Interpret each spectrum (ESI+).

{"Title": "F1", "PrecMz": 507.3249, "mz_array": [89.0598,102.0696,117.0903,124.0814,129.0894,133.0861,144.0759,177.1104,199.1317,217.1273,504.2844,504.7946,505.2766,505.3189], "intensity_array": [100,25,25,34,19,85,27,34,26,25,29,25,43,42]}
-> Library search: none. No confident formula. Fragments with one fitting formula: 144.0759 C5H10N3O2+, 89.0598 C4H9O2+. Often a marker: 89.0598 (polyethylene glycol unit); isomers are possible. Retention 235 s.

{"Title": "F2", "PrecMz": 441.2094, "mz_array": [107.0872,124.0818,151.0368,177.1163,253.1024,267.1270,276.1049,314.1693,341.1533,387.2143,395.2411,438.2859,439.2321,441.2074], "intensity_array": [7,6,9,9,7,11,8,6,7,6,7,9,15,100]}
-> Ion formula C20H34NaO9+; adduct and structure open. Another ion of the same compound would help confirm this. Retention 235 s.

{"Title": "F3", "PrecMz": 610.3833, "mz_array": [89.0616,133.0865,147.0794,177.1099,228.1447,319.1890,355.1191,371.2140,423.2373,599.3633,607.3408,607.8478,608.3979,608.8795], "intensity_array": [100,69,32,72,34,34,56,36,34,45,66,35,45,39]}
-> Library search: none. No confident formula. Retention 235 s.

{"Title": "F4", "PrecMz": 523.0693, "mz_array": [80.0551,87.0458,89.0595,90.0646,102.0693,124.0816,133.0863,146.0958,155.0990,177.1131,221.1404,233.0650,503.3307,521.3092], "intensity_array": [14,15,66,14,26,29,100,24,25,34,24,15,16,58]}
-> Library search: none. No confident formula. Fragments with one fitting formula: 146.0958 C10H12N+, 89.0595 C4H9O2+. Often a marker: 89.0595 (polyethylene glycol unit); isomers are possible. Retention 236 s.

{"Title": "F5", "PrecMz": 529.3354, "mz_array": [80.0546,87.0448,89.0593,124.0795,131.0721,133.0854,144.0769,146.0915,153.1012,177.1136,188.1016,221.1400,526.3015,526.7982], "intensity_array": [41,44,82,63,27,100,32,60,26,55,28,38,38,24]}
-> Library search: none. No confident formula. Fragments with one fitting formula: 89.0593 C4H9O2+. Often a marker: 89.0593 (polyethylene glycol unit); isomers are possible. Retention 236 s.

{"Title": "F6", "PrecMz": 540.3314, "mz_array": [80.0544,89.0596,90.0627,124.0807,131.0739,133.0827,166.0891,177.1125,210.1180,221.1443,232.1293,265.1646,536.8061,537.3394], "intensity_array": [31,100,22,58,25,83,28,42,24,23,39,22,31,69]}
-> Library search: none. No confident formula. Fragments with one fitting formula: 89.0596 C4H9O2+. Often a marker: 89.0596 (polyethylene glycol unit); isomers are possible. Retention 237 s.

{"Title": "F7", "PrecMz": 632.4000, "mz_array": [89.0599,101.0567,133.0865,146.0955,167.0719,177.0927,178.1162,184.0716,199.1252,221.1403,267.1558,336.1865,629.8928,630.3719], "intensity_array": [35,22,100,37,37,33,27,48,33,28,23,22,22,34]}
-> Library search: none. No confident formula. Fragments with one fitting formula: 89.0599 C4H9O2+. Often a marker: 89.0599 (polyethylene glycol unit); isomers are possible. Retention 237 s.

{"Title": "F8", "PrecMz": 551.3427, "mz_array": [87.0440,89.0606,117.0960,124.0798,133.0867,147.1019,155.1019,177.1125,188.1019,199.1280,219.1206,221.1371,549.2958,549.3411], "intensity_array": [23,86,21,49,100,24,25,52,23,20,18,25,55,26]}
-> Ion formula probably C27H51O11+. Retention 238 s.

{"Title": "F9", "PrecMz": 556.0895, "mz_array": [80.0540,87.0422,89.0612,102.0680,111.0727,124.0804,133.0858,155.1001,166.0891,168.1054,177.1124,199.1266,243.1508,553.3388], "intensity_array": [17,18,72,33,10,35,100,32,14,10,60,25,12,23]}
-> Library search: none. No confident formula. Retention 238 s.

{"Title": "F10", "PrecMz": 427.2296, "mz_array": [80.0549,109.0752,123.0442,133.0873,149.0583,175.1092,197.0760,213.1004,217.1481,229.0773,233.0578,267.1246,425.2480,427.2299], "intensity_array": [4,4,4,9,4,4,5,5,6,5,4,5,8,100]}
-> Ion formula probably C20H36NaO8+. A better scan would help confirm this. Retention 239 s.

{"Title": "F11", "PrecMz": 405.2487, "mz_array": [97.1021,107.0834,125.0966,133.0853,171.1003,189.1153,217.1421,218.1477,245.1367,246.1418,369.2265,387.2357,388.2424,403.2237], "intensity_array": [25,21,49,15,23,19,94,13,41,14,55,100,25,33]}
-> Ion formula probably C20H37O8+. A better scan would help confirm this. Retention 239 s.

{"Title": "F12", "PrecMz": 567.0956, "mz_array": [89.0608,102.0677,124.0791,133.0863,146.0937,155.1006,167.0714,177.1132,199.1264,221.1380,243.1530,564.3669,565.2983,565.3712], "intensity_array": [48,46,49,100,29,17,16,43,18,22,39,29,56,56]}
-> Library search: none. No confident formula. Retention 239 s.

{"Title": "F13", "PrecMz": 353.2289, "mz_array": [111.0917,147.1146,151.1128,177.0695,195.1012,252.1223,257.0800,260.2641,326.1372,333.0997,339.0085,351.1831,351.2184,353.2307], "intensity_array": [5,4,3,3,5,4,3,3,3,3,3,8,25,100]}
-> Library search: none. No confident formula. Fragments with one fitting formula: 111.0917 C6H11N2+. Retention 240 s.

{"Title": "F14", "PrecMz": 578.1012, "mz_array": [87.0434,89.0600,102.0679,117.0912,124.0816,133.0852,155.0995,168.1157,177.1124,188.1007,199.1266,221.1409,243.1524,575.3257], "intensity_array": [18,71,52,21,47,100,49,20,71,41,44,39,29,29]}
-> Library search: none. No confident formula. Fragments with one fitting formula: 117.0912 C6H13O2+, 89.0600 C4H9O2+, 87.0434 C4H7O2+. Often a marker: 89.0600 (polyethylene glycol unit); isomers are possible. Retention 240 s.

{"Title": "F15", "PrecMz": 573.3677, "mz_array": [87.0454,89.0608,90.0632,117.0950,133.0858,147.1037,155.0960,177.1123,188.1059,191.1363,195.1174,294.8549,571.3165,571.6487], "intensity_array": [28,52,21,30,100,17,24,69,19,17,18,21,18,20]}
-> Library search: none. No confident formula. Retention 240 s.
